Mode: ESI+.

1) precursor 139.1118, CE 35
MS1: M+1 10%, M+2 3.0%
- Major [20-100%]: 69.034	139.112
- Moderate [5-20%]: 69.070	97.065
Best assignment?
Likely formula C9H14O ([M+H]+, ion C9H15O+). RT 15.6 min.
Chance of each structure for C9H14O [M+H]+: Isophorone, CC1=CC(=O)CC(C)(C)C1: 0.37; nona-1,2-dien-1-one, CCCCCCC=C=C=O: 0.04; 6-methylocta-2,5-dien-4-one, CC=CC(=O)C=C(C)CC: 0.03; other: 0.56
Annotated peaks: 139.112: C9H15O+ (precursor); 97.065: C6H9O+; 69.070: C5H9+; 69.034: C4H5O+

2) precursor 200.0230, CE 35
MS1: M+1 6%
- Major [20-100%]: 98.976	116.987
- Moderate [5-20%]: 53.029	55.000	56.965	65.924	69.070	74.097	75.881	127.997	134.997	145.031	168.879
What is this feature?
Likely inorganic or metal-containing ion. RT 15.6 min.

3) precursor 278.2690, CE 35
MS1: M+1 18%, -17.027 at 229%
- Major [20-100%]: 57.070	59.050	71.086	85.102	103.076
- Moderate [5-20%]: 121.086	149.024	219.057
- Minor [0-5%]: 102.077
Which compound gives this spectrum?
[M+NH4]+ of C15H32O3; a weak lead is 1-[2-(2-methoxyethoxy)ethoxy]decane, CCCCCCCCCCOCCOCCOC or something close to it. Class: Organooxygen compounds. RT 15.6 min.
Chance of each structure for C15H32O3 [M+NH4]+: 1-[2-(2-methoxyethoxy)ethoxy]decane, CCCCCCCCCCOCCOCCOC: 0.52; 2-(1-decoxypropan-2-yloxy)ethanol, CCCCCCCCCCOCC(C)OCCO: 0.04; other: 0.44
Annotated peaks: 121.086: C5H13O3+; 103.076: C5H11O2+; 85.102: C6H13+; 71.086: C5H11+; 59.050: C3H7O+; 57.070: C4H9+

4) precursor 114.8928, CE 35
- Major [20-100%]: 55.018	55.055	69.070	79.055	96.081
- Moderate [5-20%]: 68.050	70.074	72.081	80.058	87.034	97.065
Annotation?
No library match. Formula: undetermined. The spectrum may be mixed. RT 15.6 min.

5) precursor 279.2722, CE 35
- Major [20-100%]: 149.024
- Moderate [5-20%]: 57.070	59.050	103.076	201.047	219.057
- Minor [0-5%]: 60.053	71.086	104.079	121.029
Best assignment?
The ion is C15H36NO3+. The selected precursor is its M+1 isotope peak. The spectrum may be mixed. RT 15.6 min.

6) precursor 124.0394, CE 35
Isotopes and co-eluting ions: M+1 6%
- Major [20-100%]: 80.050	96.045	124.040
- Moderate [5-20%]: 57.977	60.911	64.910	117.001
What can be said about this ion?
[M+H]+ of C6H5NO2; best candidate, uncertain: nicotinic acid, O=C(O)c1cccnc1. Class: Pyridines and derivatives. RT 15.6 min.
Chance of each structure for C6H5NO2 [M+H]+: nicotinic acid, O=C(O)c1cccnc1: 0.61; Isonicotinic acid, O=C(O)c1ccncc1: 0.24; other: 0.15
Annotated peaks: 124.040: C6H6NO2+ (precursor); 96.045: C5H6NO+; 80.050: C5H6N+

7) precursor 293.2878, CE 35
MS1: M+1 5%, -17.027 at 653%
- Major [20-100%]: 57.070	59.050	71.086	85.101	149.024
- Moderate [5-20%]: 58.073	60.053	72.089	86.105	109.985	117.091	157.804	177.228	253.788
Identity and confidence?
Likely formula C16H34O3 ([M+NH4]+, ion C16H38NO3+). The selected precursor is its M+1 isotope peak. RT 15.7 min.

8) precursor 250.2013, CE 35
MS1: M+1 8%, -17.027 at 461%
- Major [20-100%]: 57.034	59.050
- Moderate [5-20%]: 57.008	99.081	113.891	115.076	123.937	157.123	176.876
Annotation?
Best ion formula, uncertain: C12H28NO4+. RT 15.7 min.
Chance of each structure for C12H24O4 [M+NH4]+: C=CCOCC(C)OCC(C)OCC(C)O: 0.31; 2-[2-(2-prop-2-enoxypropoxy)propoxy]propan-1-ol, C=CCOC(C)COC(C)COC(C)CO: 0.05; other: 0.64
Annotated peaks: 157.123: C9H17O2+; 115.076: C6H11O2+; 99.081: C6H11O+; 59.050: C3H7O+; 57.034: C3H5O+

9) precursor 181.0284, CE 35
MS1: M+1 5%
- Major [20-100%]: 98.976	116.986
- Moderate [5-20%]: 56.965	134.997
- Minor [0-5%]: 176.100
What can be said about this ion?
Likely inorganic or metal-containing ion. RT 15.7 min.

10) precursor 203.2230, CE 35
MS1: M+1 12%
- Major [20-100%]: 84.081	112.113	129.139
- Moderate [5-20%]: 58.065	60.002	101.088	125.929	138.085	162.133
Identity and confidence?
The ion is C10H27N4+. This scan alone may not settle the call. Much of the strong signal is not assigned to this ion. RT 15.7 min.

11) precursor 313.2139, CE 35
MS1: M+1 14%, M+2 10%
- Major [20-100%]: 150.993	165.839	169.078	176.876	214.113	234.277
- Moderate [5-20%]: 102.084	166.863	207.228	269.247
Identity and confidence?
The ion is C16H34KO3+. This ion alone may not settle the call. Much of the strong signal is not assigned to this ion. RT 15.7 min.

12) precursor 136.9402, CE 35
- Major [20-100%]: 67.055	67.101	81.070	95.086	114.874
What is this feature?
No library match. Formula: undetermined. The spectrum may be mixed. RT 15.7 min.

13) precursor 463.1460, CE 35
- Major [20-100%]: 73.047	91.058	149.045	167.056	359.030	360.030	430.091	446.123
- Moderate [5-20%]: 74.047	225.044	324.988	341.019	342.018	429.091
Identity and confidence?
Likely siloxane background ion. RT 15.7 min.

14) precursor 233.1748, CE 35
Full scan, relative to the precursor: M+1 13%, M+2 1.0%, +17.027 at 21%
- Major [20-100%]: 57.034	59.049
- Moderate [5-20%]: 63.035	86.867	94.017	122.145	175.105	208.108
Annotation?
Best ion formula, uncertain: C12H25O4+. RT 15.7 min.
Chance of each structure: Tetrapropylene glycol, CC(O)COC(C)COC(C)COC(C)CO as [M+H-H2O]+: 0.04; 3-[3-(3-prop-2-enoxypropoxy)propoxy]propan-1-ol, C=CCOCCCOCCCOCCCO as [M+H]+: 0.04; CC=COC(C)COCC(C)OCC(C)O as [M+H]+ (in silico): 0.03; other: 0.89
Annotated peaks: 59.049: C3H7O+; 57.034: C3H5O+

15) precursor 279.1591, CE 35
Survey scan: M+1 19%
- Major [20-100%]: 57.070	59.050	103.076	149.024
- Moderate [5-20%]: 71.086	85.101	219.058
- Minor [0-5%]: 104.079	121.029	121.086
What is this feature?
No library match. Tentative formulas, best first: C16H23O4+, score 0.90. If right, neutral C16H22O4, [M+H]+. Assuming C16H23O4+: fragment formulas: 149.024 C8H5O3+, 121.029 C7H5O2+, 103.076 C5H11O2+, 85.101 C6H13+, 71.086 C5H11+, 59.050 C3H7O+, 57.070 C4H9+. RT 15.7 min.

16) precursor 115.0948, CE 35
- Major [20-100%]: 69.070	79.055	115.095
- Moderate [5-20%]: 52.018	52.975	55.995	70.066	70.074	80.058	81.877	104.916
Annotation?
[M+H]+ of C6H11NO; best candidate, uncertain: Caprolactam, OC1=NCCCCC1. The selected precursor is its M+1 isotope peak. The spectrum may be mixed. RT 15.7 min.

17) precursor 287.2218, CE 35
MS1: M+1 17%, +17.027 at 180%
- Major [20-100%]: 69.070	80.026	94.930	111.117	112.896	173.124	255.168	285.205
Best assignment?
Likely 2,2,4-Trimethyl-1,3-pentadienol diisobutyrate, CC(C)C(=O)OCC(C)(C)C(OC(=O)C(C)C)C(C)C (C16H30O4, [M+H]+). RT 15.7 min.

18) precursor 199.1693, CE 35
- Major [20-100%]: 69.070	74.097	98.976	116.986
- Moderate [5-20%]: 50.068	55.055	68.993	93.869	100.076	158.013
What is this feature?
Best ion formula, uncertain: C12H23O2+. Much of the strong signal is not assigned to this ion. The spectrum may be mixed. RT 15.7 min.

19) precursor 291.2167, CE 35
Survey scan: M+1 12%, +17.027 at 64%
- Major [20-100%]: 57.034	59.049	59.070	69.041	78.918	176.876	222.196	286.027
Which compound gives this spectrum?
Best ion formula, uncertain: C15H31O5+. Much of the strong signal is not assigned to this ion. RT 15.7 min.

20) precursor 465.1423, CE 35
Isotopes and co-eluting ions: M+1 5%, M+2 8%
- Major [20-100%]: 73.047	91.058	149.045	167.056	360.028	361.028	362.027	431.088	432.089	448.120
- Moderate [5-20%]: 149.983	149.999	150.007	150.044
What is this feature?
Likely metal adduct ion. RT 15.7 min.

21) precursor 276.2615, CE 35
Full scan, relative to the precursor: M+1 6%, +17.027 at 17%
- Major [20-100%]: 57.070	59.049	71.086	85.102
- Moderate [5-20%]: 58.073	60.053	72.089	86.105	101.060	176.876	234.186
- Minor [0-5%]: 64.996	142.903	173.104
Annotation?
Likely formula C16H34O3 ([M+H]+, ion C16H35O3+). The selected precursor is its M+1 isotope peak. RT 15.7 min.

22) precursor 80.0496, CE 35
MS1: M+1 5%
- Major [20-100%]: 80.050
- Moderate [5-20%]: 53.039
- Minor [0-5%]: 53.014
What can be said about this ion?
The ion is C5H6N+. This scan alone may not settle the call. RT 15.7 min.
Annotated peaks: 80.050: C5H6N+ (precursor); 53.039: C4H5+

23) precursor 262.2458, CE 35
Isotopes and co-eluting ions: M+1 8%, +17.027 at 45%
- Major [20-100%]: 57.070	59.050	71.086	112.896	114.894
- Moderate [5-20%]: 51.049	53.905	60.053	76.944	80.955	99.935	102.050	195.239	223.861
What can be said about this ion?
The ion is C15H33O3+. The selected precursor is its M+1 isotope peak. RT 15.7 min.

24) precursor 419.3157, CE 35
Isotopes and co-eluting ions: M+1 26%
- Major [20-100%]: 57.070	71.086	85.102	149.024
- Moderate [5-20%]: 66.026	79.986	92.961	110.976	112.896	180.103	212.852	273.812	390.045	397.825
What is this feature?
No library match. Tentative formulas, best first: C26H43O4+, score 0.77. If right, neutral C26H42O4, [M+H]+. Assuming C26H43O4+: fragments: 149.024 C8H5O3+, 85.102 C6H13+, 71.086 C5H11+, 57.070 C4H9+. RT 15.7 min.

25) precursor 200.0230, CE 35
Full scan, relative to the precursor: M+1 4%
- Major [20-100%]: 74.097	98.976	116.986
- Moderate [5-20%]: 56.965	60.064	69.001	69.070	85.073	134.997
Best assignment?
Likely inorganic or metal-containing ion. RT 15.7 min.

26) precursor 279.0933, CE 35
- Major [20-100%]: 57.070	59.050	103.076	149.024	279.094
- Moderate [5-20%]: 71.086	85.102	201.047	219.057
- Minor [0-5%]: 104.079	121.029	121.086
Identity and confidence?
Best ion formula, uncertain: C18H16OP+. Much of the strong signal is not assigned to this ion. The spectrum may be mixed. RT 15.7 min.

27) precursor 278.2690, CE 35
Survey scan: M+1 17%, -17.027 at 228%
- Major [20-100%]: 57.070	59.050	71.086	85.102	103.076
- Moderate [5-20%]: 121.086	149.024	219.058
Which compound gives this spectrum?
[M+NH4]+ of C15H32O3; a weak lead is 1-[2-(2-methoxyethoxy)ethoxy]decane, CCCCCCCCCCOCCOCCOC or something close to it. Class: Organooxygen compounds. RT 15.7 min.
Chance of each structure for C15H32O3 [M+NH4]+: 1-[2-(2-methoxyethoxy)ethoxy]decane, CCCCCCCCCCOCCOCCOC: 0.52; 2-(1-decoxypropan-2-yloxy)ethanol, CCCCCCCCCCOCC(C)OCCO: 0.04; other: 0.44
Annotated peaks: 121.086: C5H13O3+; 103.076: C5H11O2+; 85.102: C6H13+; 71.086: C5H11+; 59.050: C3H7O+; 57.070: C4H9+

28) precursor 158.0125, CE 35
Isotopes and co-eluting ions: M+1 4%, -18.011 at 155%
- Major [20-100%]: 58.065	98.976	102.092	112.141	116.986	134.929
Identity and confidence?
Likely inorganic or metal-containing ion. RT 15.7 min.

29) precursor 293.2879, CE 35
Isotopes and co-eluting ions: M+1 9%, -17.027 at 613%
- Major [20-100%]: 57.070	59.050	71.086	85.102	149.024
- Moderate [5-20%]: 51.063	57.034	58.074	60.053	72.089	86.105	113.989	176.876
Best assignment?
Likely formula C16H34O3 ([M+NH4]+, ion C16H38NO3+). The selected precursor is its M+1 isotope peak. RT 15.7 min.

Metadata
Source: Vibrio cholerae
Instrument: Thermo Fusion Orbitrap
Material: bacterial cells
Strain: N16961 background
Method: hilic pos
Sample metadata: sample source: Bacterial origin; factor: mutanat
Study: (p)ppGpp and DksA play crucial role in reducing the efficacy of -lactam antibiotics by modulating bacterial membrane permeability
